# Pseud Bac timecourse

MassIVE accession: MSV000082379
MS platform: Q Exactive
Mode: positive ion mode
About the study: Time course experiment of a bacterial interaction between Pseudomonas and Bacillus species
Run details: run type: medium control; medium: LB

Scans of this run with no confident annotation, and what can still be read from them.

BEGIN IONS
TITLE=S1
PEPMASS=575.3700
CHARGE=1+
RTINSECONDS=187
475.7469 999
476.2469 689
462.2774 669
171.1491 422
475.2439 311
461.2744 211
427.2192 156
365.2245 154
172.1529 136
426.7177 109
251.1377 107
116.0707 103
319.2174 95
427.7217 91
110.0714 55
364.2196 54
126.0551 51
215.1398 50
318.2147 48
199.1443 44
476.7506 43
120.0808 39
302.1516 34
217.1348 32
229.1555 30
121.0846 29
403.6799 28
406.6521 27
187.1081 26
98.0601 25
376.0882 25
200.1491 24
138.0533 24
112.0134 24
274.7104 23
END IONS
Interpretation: By mass alone: 126.0551 C6H8NO2+, 116.0707 C5H10NO2+, 110.0714 C5H8N3+.

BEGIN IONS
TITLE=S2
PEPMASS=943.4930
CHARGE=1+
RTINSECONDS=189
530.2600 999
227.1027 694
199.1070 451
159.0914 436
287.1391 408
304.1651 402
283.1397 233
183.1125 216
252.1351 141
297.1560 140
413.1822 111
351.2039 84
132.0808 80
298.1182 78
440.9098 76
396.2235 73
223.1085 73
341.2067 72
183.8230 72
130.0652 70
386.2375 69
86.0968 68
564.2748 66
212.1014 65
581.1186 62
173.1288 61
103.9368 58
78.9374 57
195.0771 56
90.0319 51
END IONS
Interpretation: C44H67N10O13+; most likely C44H66N10O13 as [M+H]+. No structure assigned. Class: Polypeptides. Confidence 0.80.
Annotated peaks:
86.0968 C5H12N+
130.0652 C9H8N+
132.0808 C9H10N+
159.0914 C10H11N2+
173.1288 C8H17N2O2+
183.1125 C9H15N2O2+
195.0771 C9H11N2O3+
199.1070 C9H15N2O3+
223.1085 C11H15N2O3+
227.1027 C10H15N2O4+
252.1351 C12H18N3O3+
287.1391 C16H19N2O3+
298.1182 C16H16N3O3+
304.1651 C16H22N3O3+
341.2067 C17H29N2O5+

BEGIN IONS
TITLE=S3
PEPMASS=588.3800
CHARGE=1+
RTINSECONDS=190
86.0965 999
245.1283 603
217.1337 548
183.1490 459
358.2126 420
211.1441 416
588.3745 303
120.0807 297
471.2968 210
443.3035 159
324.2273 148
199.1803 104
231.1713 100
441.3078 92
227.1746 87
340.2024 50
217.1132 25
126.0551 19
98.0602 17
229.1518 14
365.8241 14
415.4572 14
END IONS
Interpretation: By mass alone: 120.0807 C8H10N+, 86.0965 C5H12N+. Commonly read as 120.0807 (phenylalanine immonium), 86.0965 (leucine or isoleucine immonium), though other structures fit.

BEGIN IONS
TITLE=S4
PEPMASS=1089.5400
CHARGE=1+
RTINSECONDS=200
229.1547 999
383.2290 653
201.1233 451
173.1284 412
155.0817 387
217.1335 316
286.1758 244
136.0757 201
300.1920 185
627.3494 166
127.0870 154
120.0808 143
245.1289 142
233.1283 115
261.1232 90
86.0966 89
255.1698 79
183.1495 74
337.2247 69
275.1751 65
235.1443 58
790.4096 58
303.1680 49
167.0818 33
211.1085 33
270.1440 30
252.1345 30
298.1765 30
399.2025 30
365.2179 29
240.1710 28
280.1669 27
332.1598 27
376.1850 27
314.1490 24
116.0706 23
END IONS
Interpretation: By mass alone: 173.1284 C8H17N2O2+, 155.0817 C7H11N2O2+, 136.0757 C8H10NO+, 127.0870 C6H11N2O+, 120.0808 C8H10N+, 86.0966 C5H12N+. Commonly read as 136.0757 (tyrosine immonium), though other structures fit.

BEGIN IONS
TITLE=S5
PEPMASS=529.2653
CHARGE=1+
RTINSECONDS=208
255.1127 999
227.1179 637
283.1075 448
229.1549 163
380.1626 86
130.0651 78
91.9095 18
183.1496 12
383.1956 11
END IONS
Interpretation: C27H37N4O7+; most likely C27H36N4O7 as [M+H]+. No structure assigned. This ion alone may not settle the call. Confidence 0.80.
Annotated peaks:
130.0651 C9H8N+
227.1179 C14H15N2O+
229.1549 C11H21N2O3+
255.1127 C15H15N2O2+
283.1075 C16H15N2O3+

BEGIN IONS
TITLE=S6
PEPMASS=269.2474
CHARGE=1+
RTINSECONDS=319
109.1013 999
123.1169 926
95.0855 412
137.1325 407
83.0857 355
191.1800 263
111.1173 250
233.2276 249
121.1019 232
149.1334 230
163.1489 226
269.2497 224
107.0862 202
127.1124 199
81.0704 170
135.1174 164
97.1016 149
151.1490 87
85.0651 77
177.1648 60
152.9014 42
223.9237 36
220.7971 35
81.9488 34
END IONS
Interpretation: C17H33O2+; most likely C17H32O2 as [M+H]+. No structure assigned. Confidence 0.83.
Annotated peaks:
81.0704 C6H9+
83.0857 C6H11+
85.0651 C5H9O+
95.0855 C7H11+
97.1016 C7H13+
107.0862 C8H11+
109.1013 C8H13+
111.1173 C8H15+
121.1019 C9H13+
123.1169 C9H15+
127.1124 C8H15O+
135.1174 C10H15+
137.1325 C10H17+
151.1490 C11H19+
191.1800 C14H23+ (loss of C3H10O2)
269.2497 C17H33O2+ (precursor)

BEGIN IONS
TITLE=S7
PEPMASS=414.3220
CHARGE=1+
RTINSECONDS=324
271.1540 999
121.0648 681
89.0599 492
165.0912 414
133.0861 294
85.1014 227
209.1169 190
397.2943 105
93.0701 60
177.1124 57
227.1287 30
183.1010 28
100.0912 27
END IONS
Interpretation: C23H44NO5+; most likely C23H40O5 as [M+NH4]+. No structure assigned. Confidence 1.00.
Annotated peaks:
85.1014 C6H13+
93.0701 C7H9+
121.0648 C8H9O+
165.0912 C10H13O2+
209.1169 C12H17O3+
271.1540 C14H23O5+
397.2943 C23H41O5+ (loss of NH3)
Chance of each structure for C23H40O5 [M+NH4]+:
CCCCCCC(C)(C)c1ccc(OCCOCCOCCOCCO)cc1 30%
not listed 70%

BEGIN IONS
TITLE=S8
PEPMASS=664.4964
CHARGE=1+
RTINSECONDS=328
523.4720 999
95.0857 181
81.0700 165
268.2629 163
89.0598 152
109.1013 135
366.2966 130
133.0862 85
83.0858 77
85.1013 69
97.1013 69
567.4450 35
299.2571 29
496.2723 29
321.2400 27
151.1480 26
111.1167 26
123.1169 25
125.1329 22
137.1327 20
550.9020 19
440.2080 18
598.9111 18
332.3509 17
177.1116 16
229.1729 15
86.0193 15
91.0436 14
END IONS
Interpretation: Formula candidates: C35H70NO10+ (88% of fragment height). By mass alone: 133.0862 C6H13O3+, 109.1013 C8H13+, 97.1013 C7H13+, 95.0857 C7H11+, 89.0598 C4H9O2+, 85.1013 C6H13+, 83.0858 C6H11+, 81.0700 C6H9+. Commonly read as 89.0598 (polyethylene glycol unit), though other structures fit.
